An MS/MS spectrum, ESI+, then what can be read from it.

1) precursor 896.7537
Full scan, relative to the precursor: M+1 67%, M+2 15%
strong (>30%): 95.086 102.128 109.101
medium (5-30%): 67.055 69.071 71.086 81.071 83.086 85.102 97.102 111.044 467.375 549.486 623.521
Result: By mass alone: 111.044 C6H7O2+, 109.101 C8H13+, 102.128 C6H16N+, 97.102 C7H13+, 95.086 C7H11+, 85.102 C6H13+, 83.086 C6H11+, 81.071 C6H9+. It comes off at 15.9 min. CE 30.

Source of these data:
Sample origin: Mus musculus
Instrument: Thermo Q Exactive Plus Orbitrap
Strain: N2A Piezo1 knockout cell line
Time: 48 hours after transfection
Material: Neuro2A cells
Method: positive ionization, reversed phase lipidomics
Sample: chromatography: Reversed phase; Agilent InfinityLab Poroshell 120 EC-C18 (100 x 3mm,2.7um)
Title: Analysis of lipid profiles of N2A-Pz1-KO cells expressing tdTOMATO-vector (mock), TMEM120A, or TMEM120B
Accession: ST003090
